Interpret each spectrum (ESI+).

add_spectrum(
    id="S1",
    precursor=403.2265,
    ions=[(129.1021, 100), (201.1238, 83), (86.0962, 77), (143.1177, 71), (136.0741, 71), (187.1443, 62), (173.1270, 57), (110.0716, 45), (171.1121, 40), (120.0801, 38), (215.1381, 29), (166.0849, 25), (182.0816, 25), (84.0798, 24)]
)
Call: By mass alone: 143.1177 C7H15N2O+, 129.1021 C6H13N2O+, 120.0801 C8H10N+, 86.0962 C5H12N+, 84.0798 C5H10N+. Often a marker: 120.0801 (phenylalanine immonium), 86.0962 (leucine or isoleucine immonium), 84.0798 (lysine or pipecolate immonium); isomers are possible. Formula: undetermined. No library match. Eluted at 3.1 min.

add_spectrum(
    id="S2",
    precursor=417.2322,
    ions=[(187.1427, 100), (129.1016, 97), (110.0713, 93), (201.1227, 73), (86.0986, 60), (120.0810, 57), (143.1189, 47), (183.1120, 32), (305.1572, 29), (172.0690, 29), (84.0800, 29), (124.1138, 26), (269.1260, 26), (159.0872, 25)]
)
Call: By mass alone: 120.0810 C8H10N+, 84.0800 C5H10N+. Often a marker: 120.0810 (phenylalanine immonium), 84.0800 (lysine or pipecolate immonium); isomers are possible. Formula: undetermined. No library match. Eluted at 3.1 min.

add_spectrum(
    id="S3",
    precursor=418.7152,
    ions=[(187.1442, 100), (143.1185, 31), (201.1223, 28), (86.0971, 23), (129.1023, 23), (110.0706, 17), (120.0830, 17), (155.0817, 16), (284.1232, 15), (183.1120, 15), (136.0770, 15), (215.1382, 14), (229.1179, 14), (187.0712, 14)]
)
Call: By mass alone: 129.1023 C6H13N2O+, 110.0706 C5H8N3+. Often a marker: 110.0706 (histidine immonium); isomers are possible. Formula: undetermined. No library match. Eluted at 3.1 min.

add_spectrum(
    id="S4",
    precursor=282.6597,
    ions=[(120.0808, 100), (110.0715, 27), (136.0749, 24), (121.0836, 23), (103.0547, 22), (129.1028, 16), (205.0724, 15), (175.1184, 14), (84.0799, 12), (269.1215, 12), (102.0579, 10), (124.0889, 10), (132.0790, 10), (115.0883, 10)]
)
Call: Formula: undetermined. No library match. Eluted at 3.1 min.

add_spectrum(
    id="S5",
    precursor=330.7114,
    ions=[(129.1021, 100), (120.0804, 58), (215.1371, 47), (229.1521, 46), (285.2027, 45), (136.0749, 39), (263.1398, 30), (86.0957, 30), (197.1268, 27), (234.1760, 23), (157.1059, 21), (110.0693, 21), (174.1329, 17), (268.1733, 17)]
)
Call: By mass alone: 129.1021 C6H13N2O+, 120.0804 C8H10N+, 86.0957 C5H12N+. Often a marker: 120.0804 (phenylalanine immonium), 86.0957 (leucine or isoleucine immonium); isomers are possible. Formula: undetermined. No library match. Eluted at 3.1 min.

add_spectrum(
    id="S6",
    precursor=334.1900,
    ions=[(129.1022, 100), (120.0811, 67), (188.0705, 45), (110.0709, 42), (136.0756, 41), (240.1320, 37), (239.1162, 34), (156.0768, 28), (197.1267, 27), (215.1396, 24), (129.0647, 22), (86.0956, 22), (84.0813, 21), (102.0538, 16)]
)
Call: By mass alone: 136.0756 C8H10NO+, 129.1022 C6H13N2O+, 129.0647 C5H9N2O2+, 120.0811 C8H10N+, 110.0709 C5H8N3+, 86.0956 C5H12N+, 84.0813 C5H10N+. Often a marker: 136.0756 (tyrosine immonium), 120.0811 (phenylalanine immonium), 110.0709 (histidine immonium); isomers are possible. Formula: undetermined. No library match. Eluted at 3.1 min.

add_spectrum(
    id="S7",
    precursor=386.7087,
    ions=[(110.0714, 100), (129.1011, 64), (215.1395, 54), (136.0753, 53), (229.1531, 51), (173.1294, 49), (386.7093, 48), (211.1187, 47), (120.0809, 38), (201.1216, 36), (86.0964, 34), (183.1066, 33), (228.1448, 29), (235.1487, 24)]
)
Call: By mass alone: 136.0753 C8H10NO+, 120.0809 C8H10N+, 86.0964 C5H12N+. Often a marker: 136.0753 (tyrosine immonium), 120.0809 (phenylalanine immonium), 86.0964 (leucine or isoleucine immonium); isomers are possible. Formula: undetermined. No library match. Eluted at 3.2 min.

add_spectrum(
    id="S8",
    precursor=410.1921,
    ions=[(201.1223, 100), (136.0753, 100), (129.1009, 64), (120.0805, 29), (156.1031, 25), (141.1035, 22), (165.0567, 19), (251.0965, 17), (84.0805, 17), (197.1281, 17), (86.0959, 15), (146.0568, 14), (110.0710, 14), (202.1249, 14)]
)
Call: Tentatively Leu-Asp-Tyr, CC(C)CC(N)C(=O)NC(CC(=O)O)C(=O)NC(Cc1ccc(O)cc1)C(=O)O or a related isomer (C19H27N3O7, [M+H]+). Likely class: Polypeptides. Eluted at 3.2 min.
Annotated peaks: m/z 84.0805 C5H10N+ | m/z 86.0959 C5H12N+ | m/z 110.0710 C5H8N3+ | m/z 120.0805 C8H10N+ | m/z 129.1009 C6H13N2O+ | m/z 136.0753 C8H10NO+ | m/z 165.0567 C12H7N+• | m/z 197.1281 C10H17N2O2+ | m/z 201.1223 C9H17N2O3+

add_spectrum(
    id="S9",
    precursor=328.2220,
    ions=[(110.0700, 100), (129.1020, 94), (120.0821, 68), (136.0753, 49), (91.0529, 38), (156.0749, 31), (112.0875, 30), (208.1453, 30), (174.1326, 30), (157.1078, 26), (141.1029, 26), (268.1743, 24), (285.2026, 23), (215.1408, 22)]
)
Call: Ion formula C16H30N3O4+; adduct and structure open. This scan alone may not settle the call. Eluted at 3.2 min.

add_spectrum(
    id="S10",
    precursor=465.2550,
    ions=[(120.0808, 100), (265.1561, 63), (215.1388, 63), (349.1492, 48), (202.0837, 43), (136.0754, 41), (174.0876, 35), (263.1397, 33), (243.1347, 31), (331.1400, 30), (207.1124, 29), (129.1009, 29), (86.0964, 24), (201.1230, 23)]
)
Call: By mass alone: 136.0754 C8H10NO+, 120.0808 C8H10N+, 86.0964 C5H12N+. Often a marker: 136.0754 (tyrosine immonium), 120.0808 (phenylalanine immonium); isomers are possible. Formula: undetermined. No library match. Eluted at 3.2 min.

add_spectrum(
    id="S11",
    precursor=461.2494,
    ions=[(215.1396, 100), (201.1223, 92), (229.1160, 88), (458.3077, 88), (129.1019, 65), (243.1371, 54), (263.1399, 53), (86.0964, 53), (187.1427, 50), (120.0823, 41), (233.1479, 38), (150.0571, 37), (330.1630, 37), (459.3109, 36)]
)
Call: By mass alone: 129.1019 C6H13N2O+, 86.0964 C5H12N+. Often a marker: 86.0964 (leucine or isoleucine immonium); isomers are possible. Formula: undetermined. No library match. Eluted at 3.2 min.

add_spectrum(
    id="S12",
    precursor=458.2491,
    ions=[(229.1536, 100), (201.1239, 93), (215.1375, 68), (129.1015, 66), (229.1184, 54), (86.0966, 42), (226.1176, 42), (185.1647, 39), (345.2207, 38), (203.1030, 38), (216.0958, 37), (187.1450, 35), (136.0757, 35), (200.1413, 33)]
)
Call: By mass alone: 136.0757 C8H10NO+, 86.0966 C5H12N+. Often a marker: 136.0757 (tyrosine immonium), 86.0966 (leucine or isoleucine immonium); isomers are possible. Formula: undetermined. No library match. Eluted at 3.2 min.

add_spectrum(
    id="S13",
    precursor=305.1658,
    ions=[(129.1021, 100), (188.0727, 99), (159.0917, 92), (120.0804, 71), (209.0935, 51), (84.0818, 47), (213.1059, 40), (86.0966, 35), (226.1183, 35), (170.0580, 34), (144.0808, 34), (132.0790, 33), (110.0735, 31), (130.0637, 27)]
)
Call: By mass alone: 159.0917 C10H11N2+, 144.0808 C10H10N+, 129.1021 C6H13N2O+, 120.0804 C8H10N+, 86.0966 C5H12N+. Often a marker: 159.0917 (tryptophan immonium), 120.0804 (phenylalanine immonium), 86.0966 (leucine or isoleucine immonium); isomers are possible. Formula: undetermined. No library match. Eluted at 3.2 min.

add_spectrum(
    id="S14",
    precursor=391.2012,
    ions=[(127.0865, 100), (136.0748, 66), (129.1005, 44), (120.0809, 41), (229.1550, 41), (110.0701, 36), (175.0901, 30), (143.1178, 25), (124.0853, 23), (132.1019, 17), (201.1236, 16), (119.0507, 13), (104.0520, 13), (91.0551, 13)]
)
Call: By mass alone: 143.1178 C7H15N2O+, 132.1019 C6H14NO2+, 127.0865 C6H11N2O+, 120.0809 C8H10N+. Often a marker: 120.0809 (phenylalanine immonium); isomers are possible. Formula: undetermined. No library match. Eluted at 3.2 min.

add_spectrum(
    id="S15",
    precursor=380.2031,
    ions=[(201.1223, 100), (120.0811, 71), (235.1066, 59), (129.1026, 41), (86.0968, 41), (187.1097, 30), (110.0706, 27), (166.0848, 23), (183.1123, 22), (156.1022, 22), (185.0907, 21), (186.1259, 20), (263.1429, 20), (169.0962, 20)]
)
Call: By mass alone: 156.1022 C8H14NO2+, 129.1026 C6H13N2O+, 120.0811 C8H10N+, 110.0706 C5H8N3+, 86.0968 C5H12N+. Often a marker: 120.0811 (phenylalanine immonium), 110.0706 (histidine immonium), 86.0968 (leucine or isoleucine immonium); isomers are possible. Formula: undetermined. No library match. Eluted at 3.2 min.

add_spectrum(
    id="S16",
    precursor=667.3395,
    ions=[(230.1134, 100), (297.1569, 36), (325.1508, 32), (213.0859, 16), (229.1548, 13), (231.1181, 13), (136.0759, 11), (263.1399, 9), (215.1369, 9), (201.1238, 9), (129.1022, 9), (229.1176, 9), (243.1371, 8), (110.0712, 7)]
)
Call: By mass alone: 136.0759 C8H10NO+, 129.1022 C6H13N2O+. Formula: undetermined. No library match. Eluted at 3.2 min.

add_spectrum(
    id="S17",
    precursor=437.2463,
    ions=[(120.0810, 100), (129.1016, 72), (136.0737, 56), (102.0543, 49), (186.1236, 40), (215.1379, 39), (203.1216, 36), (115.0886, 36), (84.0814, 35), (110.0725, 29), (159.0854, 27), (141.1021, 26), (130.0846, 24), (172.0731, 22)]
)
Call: By mass alone: 141.1021 C7H13N2O+, 120.0810 C8H10N+, 102.0543 C4H8NO2+. Often a marker: 120.0810 (phenylalanine immonium); isomers are possible. Formula: undetermined. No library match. Eluted at 3.2 min.

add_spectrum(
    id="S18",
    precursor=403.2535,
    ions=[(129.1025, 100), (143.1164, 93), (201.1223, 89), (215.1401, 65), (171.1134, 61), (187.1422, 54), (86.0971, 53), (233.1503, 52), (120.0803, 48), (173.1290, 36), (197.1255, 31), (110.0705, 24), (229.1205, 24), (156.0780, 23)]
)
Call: C18H35N4O6+; most likely C18H34N4O6 as [M+H]+. No structure assigned. This scan alone may not settle the call. Eluted at 3.2 min.
Annotated peaks: m/z 86.0971 C5H12N+ | m/z 110.0705 C5H8N3+ | m/z 120.0803 C8H10N+ | m/z 129.1025 C6H13N2O+ | m/z 173.1290 C8H17N2O2+ | m/z 201.1223 C9H17N2O3+ | m/z 215.1401 C13H17N3+• | m/z 229.1205 C15H17O2+ loss of C3H18N4O4

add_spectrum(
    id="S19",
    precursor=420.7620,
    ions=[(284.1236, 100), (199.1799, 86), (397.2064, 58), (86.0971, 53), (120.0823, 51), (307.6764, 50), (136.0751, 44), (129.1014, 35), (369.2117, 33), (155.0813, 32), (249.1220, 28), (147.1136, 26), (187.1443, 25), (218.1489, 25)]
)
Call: By mass alone: 155.0813 C7H11N2O2+. Formula: undetermined. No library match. Eluted at 3.3 min.

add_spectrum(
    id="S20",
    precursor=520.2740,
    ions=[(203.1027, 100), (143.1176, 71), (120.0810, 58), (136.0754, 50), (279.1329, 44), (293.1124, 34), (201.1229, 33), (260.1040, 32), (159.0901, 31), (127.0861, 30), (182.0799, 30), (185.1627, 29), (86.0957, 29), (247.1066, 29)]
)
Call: Tentative composition C25H38N5O7+. This scan alone may not settle the call. Eluted at 3.3 min.
Annotated peaks: m/z 86.0957 C5H12N+ | m/z 120.0810 C8H10N+ | m/z 127.0861 C6H11N2O+ | m/z 136.0754 C8H10NO+ | m/z 143.1176 C7H15N2O+ | m/z 182.0799 C9H12NO3+ | m/z 201.1229 C9H17N2O3+ | m/z 203.1027 C8H15N2O4+ | m/z 247.1066 C13H15N2O3+ | m/z 279.1329 C14H19N2O4+ | m/z 293.1124 C14H17N2O5+

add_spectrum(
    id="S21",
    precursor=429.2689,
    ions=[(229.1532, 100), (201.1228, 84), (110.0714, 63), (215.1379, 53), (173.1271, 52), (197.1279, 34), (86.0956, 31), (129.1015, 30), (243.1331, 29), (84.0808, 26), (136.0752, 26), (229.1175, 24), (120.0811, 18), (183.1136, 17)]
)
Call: Tentative composition C20H37N4O6+. Eluted at 3.3 min.
Annotated peaks: m/z 84.0808 C5H10N+ | m/z 86.0956 C5H12N+ | m/z 110.0714 C5H8N3+ | m/z 120.0811 C8H10N+ | m/z 129.1015 C6H13N2O+ | m/z 136.0752 C8H10NO+ | m/z 173.1271 C8H17N2O2+ | m/z 197.1279 C10H17N2O2+ | m/z 201.1228 C9H17N2O3+ | m/z 215.1379 C10H19N2O3+ | m/z 229.1175 C10H17N2O4+ | m/z 229.1532 C11H21N2O3+ | m/z 243.1331 C11H19N2O4+ loss of C9H18N2O2

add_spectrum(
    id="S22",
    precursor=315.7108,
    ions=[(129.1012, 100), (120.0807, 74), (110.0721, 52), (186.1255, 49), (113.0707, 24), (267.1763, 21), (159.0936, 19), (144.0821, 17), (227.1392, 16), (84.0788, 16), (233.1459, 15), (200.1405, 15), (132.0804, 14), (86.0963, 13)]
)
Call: By mass alone: 113.0707 C5H9N2O+, 86.0963 C5H12N+. Formula: undetermined. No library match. Eluted at 3.3 min.

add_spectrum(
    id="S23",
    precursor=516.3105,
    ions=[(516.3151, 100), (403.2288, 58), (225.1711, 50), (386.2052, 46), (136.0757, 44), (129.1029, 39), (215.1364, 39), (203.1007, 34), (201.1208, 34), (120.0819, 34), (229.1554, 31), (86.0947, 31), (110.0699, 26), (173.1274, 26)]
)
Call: By mass alone: 136.0757 C8H10NO+. Often a marker: 136.0757 (tyrosine immonium); isomers are possible. Formula: undetermined. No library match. Eluted at 3.3 min.

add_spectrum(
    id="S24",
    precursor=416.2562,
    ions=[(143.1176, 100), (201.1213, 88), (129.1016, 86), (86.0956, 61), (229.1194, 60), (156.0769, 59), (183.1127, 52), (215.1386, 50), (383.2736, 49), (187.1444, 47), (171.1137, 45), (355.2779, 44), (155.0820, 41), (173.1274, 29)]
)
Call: By mass alone: 143.1176 C7H15N2O+, 86.0956 C5H12N+. Often a marker: 86.0956 (leucine or isoleucine immonium); isomers are possible. Formula: undetermined. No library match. Eluted at 3.3 min.

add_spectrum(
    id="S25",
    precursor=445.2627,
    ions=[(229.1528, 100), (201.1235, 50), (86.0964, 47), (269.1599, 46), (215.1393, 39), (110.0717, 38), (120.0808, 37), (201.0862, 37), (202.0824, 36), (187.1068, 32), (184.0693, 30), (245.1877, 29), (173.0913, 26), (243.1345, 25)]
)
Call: Tentative composition C20H37N4O7+. This scan alone may not settle the call. Eluted at 3.3 min.
Annotated peaks: m/z 86.0964 C5H12N+ | m/z 110.0717 C5H8N3+ | m/z 120.0808 C8H10N+ | m/z 173.0913 C7H13N2O3+ | m/z 187.1068 C8H15N2O3+ | m/z 201.0862 C8H13N2O4+ | m/z 201.1235 C9H17N2O3+ | m/z 202.0824 C7H12N3O4+ | m/z 215.1393 C10H19N2O3+ | m/z 243.1345 C11H19N2O4+ | m/z 245.1877 C15H23N3+•

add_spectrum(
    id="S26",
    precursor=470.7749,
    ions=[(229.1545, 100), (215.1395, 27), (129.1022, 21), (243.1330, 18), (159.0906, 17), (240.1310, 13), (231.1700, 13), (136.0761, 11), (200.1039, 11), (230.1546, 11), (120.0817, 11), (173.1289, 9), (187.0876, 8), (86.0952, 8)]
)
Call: By mass alone: 159.0906 C10H11N2+, 136.0761 C8H10NO+, 129.1022 C6H13N2O+. Often a marker: 159.0906 (tryptophan immonium); isomers are possible. Formula: undetermined. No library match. Eluted at 3.3 min.

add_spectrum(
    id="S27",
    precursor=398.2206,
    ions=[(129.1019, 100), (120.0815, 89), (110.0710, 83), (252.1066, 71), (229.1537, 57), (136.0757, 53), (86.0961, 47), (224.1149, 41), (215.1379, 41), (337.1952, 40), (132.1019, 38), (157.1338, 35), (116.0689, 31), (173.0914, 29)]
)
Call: By mass alone: 173.0914 C7H13N2O3+, 157.1338 C8H17N2O+, 136.0757 C8H10NO+, 132.1019 C6H14NO2+, 129.1019 C6H13N2O+, 110.0710 C5H8N3+, 86.0961 C5H12N+. Often a marker: 136.0757 (tyrosine immonium), 110.0710 (histidine immonium), 86.0961 (leucine or isoleucine immonium); isomers are possible. Formula: undetermined. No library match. Eluted at 3.3 min.

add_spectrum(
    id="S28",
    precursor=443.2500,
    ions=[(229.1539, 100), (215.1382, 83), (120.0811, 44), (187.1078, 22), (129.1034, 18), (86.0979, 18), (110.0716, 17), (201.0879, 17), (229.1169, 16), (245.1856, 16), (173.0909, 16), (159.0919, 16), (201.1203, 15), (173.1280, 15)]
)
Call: By mass alone: 173.0909 C7H13N2O3+, 120.0811 C8H10N+. Often a marker: 120.0811 (phenylalanine immonium); isomers are possible. Formula: undetermined. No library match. Eluted at 3.3 min.

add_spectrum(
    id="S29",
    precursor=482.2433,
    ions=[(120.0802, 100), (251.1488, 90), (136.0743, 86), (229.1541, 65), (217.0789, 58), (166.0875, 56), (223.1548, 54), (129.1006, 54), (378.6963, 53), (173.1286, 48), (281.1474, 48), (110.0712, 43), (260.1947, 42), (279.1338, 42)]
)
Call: By mass alone: 120.0802 C8H10N+. Often a marker: 120.0802 (phenylalanine immonium); isomers are possible. Formula: undetermined. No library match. Eluted at 3.3 min.

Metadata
Organism: Homo sapiens
Instrument: maXis
Preparation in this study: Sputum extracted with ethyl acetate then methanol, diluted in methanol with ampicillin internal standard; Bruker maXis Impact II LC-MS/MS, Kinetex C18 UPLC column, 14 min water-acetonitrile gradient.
Clinical group: cystic fibrosis
Material: sputum
Extract: ethyl acetate and methanol
Method: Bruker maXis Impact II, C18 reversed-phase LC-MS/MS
Data set: Longitudinal CF Sputum Samples
